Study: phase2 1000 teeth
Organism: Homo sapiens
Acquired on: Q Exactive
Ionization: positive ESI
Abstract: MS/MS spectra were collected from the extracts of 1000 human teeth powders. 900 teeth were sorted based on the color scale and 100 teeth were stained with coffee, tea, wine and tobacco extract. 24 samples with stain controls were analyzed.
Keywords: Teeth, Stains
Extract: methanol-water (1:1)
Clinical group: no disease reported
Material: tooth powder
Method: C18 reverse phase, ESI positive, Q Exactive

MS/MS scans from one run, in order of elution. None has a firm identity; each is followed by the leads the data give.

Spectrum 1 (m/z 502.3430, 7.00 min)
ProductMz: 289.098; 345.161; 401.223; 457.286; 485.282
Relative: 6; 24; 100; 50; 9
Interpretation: Precursor loses C2H7N to 457.286. Ranked ion formulas (unconfirmed): C30H49NO3P+, score 0.18. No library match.

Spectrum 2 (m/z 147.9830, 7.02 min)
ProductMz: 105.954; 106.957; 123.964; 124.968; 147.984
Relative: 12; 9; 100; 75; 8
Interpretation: Likely inorganic or metal-containing ion. Estimated probability 0.80.

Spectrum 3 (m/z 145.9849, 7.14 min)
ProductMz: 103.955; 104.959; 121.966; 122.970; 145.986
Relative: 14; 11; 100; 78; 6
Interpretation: Likely inorganic or metal-containing ion. Estimated probability 0.80.

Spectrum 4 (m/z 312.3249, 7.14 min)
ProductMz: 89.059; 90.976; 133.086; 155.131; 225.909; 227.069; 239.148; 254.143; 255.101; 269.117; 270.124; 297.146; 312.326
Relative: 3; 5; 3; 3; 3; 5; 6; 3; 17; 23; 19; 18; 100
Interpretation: Best ion formula, uncertain: C20H42NO+. This scan alone may not settle the call.

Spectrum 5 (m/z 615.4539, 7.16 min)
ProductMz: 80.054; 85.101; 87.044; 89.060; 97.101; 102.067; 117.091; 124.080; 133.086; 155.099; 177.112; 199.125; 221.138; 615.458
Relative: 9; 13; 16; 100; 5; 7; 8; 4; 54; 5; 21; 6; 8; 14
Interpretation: Best ion formula, uncertain: C36H64NaO6+. This scan alone may not settle the call. Estimated probability 0.56.
Peak formulas, by exact mass: m/z 615.458 precursor; m/z 117.091 C6H13O2+; m/z 97.101 C7H13+; m/z 87.044 C4H7O2+; m/z 85.101 C6H13+

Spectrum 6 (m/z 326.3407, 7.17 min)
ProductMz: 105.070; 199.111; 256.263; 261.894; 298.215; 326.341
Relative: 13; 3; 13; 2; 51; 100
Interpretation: The ion is C21H44NO+.

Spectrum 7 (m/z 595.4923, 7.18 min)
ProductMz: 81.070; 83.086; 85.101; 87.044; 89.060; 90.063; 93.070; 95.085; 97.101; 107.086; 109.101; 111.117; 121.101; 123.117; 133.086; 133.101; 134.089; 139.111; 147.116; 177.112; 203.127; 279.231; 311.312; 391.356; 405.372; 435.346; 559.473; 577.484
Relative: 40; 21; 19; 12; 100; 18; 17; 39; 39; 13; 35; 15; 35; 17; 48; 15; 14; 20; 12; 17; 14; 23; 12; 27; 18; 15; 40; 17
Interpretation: C36H67O6+; most likely C36H66O6 as [M+H]+. No structure assigned. This scan alone may not settle the call. Estimated probability 0.71.
Peak formulas, by exact mass: m/z 577.484 C36H65O5+; m/z 559.473 C36H63O4+; m/z 435.346 C27H47O4+; m/z 405.372 C27H49O2+; m/z 391.356 C26H47O2+; m/z 279.231 C18H31O2+; m/z 203.127 C10H19O4+; m/z 147.116 C11H15+; m/z 139.111 C9H15O+; m/z 133.101 C10H13+; m/z 123.117 C9H15+; m/z 121.101 C9H13+; m/z 111.117 C8H15+; m/z 109.101 C8H13+; m/z 107.086 C8H11+; m/z 97.101 C7H13+; m/z 95.085 C7H11+; m/z 93.070 C7H9+; m/z 87.044 C4H7O2+; m/z 85.101 C6H13+; m/z 83.086 C6H11+; m/z 81.070 C6H9+

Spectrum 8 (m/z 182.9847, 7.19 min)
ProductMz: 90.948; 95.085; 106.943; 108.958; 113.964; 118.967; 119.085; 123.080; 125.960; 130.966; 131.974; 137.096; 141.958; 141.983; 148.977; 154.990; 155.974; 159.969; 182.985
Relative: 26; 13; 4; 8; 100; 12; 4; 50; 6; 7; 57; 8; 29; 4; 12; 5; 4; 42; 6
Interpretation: Likely inorganic or metal-containing ion. Estimated probability 0.80.

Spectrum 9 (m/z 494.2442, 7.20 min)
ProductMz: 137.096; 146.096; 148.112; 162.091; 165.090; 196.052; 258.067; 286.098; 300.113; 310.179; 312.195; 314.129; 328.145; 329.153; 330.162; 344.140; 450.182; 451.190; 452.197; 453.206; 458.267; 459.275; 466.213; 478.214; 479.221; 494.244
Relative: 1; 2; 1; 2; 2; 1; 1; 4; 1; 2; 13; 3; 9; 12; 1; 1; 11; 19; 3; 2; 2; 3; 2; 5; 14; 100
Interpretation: Precursor loses C2H4 to 466.213, C3H6 to 452.197. Small ions: 146.096 C10H12N+. Ranked ion formulas (unconfirmed): C30H37ClNO3+, score 0.10. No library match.

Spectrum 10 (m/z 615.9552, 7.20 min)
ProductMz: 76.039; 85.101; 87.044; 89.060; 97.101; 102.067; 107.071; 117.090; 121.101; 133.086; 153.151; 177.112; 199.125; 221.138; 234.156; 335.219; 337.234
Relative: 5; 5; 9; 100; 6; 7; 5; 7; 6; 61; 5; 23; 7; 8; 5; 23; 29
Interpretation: Small ions: 133.086 C6H13O3+, 121.101 C9H13+, 97.101 C7H13+, 89.060 C4H9O2+, 87.044 C4H7O2+, 85.101 C6H13+. Possible markers: 133.086 (polyethylene glycol unit), 89.060 (polyethylene glycol unit). Formula: undetermined. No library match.

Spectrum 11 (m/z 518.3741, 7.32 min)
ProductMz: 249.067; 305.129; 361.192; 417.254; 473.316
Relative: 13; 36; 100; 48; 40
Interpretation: Precursor loses C2H7N to 473.316. Ranked ion formulas (unconfirmed): C31H53NO3P+, score 0.24. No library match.

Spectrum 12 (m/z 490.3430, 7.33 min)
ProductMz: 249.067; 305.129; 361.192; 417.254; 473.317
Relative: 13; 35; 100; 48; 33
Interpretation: Best ion formula, uncertain: C29H49NO3P+. Likely class: Benzene and substituted derivatives. Estimated probability 0.78.
Peak formulas, by exact mass: m/z 473.317 C29H46O3P+; m/z 417.254 C25H38O3P+; m/z 361.192 C21H30O3P+; m/z 305.129 C17H22O3P+; m/z 249.067 C13H14O3P+
Candidates for C29H45O3P [M+NH4]+, with the chance of each: bis(2,4-ditert-butylphenyl) methyl phosphite, COP(Oc1ccc(C(C)(C)C)cc1C(C)(C)C)Oc1ccc(C(C)(C)C)cc1C(C)(C)C: 30%; CC(C)(C)c1ccc(OP(C)(=O)Oc2ccc(C(C)(C)C)cc2C(C)(C)C)c(C(C)(C)C)c1: 11%; not listed: 59%

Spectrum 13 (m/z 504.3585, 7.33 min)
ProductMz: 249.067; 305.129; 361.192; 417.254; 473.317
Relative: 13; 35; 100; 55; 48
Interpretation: Precursor loses CH5N to 473.317. Ranked ion formulas (unconfirmed): C30H51NO3P+, score 0.26. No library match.

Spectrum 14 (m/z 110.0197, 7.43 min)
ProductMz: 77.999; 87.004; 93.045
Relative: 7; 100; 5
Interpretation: Probably not a sample metabolite as such: magnesium adduct ion, MgC2H4N3O+. This scan alone may not settle the call. Estimated probability 0.90.

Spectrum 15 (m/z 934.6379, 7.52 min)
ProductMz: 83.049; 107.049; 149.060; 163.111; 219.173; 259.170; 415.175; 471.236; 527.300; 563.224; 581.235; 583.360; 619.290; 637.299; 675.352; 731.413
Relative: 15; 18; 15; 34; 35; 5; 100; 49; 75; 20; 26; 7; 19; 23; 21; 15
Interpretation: [M+NH4]+ of C56H84O10, probably CC(C)(C)c1cc(CCC(=O)OCC(CO)(COC(=O)CCc2cc(C(C)(C)C)c(O)c(C(C)(C)C)c2)COC(=O)CCc2cc(C(C)(C)C)c(O)c(C(C)(C)C)c2)cc(C(C)(C)C)c1O. Estimated probability 0.73.
Peak formulas, by exact mass: m/z 637.299 C36H45O10+; m/z 583.360 C35H51O7+; m/z 581.235 C32H37O10+; m/z 527.300 C31H43O7+; m/z 471.236 C27H35O7+; m/z 415.175 C23H27O7+; m/z 259.170 C17H23O2+; m/z 219.173 C15H23O+ from *Cc1cc(C(C)(C)C)c(O)c(C(C)(C)C)c1; m/z 163.111 C11H15O+; m/z 149.060 C9H9O2+; m/z 107.049 C7H7O+ hydroxybenzyl; m/z 83.049 C5H7O+
Candidates for C56H84O10 [M+NH4]+, with the chance of each: CC(C)(C)c1cc(CCC(=O)OCC(CO)(COC(=O)CCc2cc(C(C)(C)C)c(O)c(C(C)(C)C)c2)COC(=O)CCc2cc(C(C)(C)C)c(O)c(C(C)(C)C)c2)cc(C(C)(C)C)c1O: 73%; not listed: 27%

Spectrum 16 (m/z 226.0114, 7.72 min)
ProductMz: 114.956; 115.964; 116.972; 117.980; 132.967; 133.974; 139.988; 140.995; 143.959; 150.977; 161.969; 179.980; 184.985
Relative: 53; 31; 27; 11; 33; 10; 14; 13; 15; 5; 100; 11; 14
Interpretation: Likely inorganic or metal-containing ion. Estimated probability 0.80.

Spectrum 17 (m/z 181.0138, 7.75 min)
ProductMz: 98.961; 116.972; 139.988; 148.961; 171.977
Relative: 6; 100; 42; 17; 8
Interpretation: Likely inorganic or metal-containing ion. Estimated probability 0.80.

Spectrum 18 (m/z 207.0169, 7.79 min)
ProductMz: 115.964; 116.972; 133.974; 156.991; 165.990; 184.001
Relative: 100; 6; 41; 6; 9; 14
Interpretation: Likely inorganic or metal-containing ion. This scan alone may not settle the call. Estimated probability 0.78.

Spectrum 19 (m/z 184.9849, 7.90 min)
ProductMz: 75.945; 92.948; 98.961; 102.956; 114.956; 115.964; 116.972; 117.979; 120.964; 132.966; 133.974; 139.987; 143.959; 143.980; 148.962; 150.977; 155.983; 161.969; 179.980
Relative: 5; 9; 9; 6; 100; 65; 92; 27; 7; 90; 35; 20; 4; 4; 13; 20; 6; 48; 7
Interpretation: Likely inorganic or metal-containing ion. Estimated probability 0.80.
